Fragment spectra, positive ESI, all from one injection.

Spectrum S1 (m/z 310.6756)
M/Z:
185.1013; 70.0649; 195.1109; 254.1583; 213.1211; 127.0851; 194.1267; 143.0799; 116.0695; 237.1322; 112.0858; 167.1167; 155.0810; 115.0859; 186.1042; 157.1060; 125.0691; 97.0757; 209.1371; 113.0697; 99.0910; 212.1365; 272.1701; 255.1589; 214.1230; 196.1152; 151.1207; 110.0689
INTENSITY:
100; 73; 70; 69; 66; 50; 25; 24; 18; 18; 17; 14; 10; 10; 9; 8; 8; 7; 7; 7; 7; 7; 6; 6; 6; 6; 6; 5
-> By mass alone: 99.0910 C5H11N2+, 70.0649 C4H8N+. Often a marker: 70.0649 (proline immonium); isomers are possible. No confident formula. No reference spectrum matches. Observed at 2.6 min.

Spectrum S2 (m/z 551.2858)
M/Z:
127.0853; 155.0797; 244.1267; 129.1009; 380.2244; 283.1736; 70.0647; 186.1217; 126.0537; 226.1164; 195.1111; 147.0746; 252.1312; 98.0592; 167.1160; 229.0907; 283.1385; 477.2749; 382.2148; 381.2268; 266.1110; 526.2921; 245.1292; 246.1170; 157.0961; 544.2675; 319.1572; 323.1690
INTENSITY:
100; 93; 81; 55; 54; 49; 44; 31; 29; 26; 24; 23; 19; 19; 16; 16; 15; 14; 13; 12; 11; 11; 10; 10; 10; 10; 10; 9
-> By mass alone: 70.0647 C4H8N+. Often a marker: 70.0647 (proline immonium); isomers are possible. No confident formula. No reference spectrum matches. Observed at 2.6 min.

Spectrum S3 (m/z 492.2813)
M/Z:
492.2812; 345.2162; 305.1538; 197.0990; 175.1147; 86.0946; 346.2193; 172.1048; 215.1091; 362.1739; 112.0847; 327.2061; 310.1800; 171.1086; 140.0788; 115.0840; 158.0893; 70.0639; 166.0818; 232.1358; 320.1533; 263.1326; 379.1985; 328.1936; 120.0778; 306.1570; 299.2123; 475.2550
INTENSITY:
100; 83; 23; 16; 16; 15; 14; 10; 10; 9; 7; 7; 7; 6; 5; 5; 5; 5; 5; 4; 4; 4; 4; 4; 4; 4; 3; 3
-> Tentative composition C22H39N5NaO6+. The call may need more than this one scan. Confidence 0.65. Observed at 2.8 min.
Peak formulas, by exact mass: 112.0847 = C3H11N3Na+; 166.0818 = C4H12N3O4+; 215.1091 = C14H15O2+; 232.1358 = C14H18NO2+; 263.1326 = C7H20N4NaO5+; 320.1533 = C9H23N5NaO6+ (loss of C13H16); 328.1936 = C20H26NO3+ (loss of C2H13N4NaO3); 475.2550 = C22H36N4NaO6+ (loss of NH3); 492.2812 = C22H39N5NaO6+ precursor

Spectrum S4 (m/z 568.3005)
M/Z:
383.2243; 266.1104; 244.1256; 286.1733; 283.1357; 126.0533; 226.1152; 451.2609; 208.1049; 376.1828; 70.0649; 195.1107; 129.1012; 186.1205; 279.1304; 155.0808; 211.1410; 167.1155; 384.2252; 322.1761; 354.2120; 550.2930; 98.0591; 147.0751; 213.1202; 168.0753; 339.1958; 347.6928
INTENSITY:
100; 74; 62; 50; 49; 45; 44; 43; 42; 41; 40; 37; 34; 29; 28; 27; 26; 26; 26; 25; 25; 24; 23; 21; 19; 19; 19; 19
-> Mass differences fit H2O to 550.2930. By mass alone: 70.0649 C4H8N+. Often a marker: 70.0649 (proline immonium); isomers are possible. No confident formula. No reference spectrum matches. Observed at 2.9 min.

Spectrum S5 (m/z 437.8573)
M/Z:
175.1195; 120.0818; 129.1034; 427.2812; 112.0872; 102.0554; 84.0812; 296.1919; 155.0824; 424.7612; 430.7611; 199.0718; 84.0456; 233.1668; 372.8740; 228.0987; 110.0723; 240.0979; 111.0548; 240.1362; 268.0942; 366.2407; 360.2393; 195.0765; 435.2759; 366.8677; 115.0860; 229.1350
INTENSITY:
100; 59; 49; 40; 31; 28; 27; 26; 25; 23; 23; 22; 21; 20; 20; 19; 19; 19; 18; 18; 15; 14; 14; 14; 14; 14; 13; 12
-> By mass alone: 129.1034 C6H13N2O+, 120.0818 C8H10N+, 115.0860 C5H11N2O+, 102.0554 C4H8NO2+, 84.0812 C5H10N+, 84.0456 C4H6NO+. Often a marker: 120.0818 (phenylalanine immonium), 84.0812 (lysine or pipecolate immonium), 84.0456 (glutamate or glutamine fragment); isomers are possible. No confident formula. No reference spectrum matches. Observed at 3.0 min.

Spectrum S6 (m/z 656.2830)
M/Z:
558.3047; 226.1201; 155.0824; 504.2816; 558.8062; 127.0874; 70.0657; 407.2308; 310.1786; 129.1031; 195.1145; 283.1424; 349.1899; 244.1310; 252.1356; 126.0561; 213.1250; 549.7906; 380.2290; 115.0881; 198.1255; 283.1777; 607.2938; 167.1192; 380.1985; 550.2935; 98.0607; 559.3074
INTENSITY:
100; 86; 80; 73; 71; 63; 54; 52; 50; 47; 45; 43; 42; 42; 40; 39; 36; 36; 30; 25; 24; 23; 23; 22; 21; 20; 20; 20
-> Mass differences fit H3PO4 to 558.3047. By mass alone: 167.1192 C9H15N2O+, 126.0561 C6H8NO2+, 115.0881 C5H11N2O+, 70.0657 C4H8N+. Often a marker: 70.0657 (proline immonium); isomers are possible. No confident formula. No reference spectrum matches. Observed at 3.0 min.

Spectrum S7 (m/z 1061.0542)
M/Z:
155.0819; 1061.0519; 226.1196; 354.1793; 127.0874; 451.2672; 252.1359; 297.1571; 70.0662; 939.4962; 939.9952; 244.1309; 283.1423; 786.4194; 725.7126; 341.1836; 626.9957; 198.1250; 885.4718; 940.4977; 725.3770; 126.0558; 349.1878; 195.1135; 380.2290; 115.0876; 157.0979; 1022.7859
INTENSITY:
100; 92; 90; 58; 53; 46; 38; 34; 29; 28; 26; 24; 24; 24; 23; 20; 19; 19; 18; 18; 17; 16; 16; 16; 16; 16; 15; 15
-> By mass alone: 115.0876 C5H11N2O+, 70.0662 C4H8N+. Often a marker: 70.0662 (proline immonium); isomers are possible. No confident formula. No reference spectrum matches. Observed at 3.0 min.

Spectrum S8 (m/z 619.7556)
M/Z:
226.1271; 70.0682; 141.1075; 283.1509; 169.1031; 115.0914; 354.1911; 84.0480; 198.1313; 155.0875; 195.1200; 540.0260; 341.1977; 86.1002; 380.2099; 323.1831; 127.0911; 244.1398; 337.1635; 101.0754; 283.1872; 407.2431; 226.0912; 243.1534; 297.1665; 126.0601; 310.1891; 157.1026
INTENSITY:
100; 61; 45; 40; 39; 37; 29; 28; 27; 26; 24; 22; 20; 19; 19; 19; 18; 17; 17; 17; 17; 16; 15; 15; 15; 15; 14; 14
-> By mass alone: 169.1031 C13H13+, 157.1026 C12H13+. No confident formula. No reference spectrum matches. Observed at 3.0 min.

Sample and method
Species: Homo sapiens
Acquired on: maXis
Run details: time: time point 9; material: saliva; extract: methanol
Project: SEED - Saliva Metabolomics
Tags: SEED, Saliva
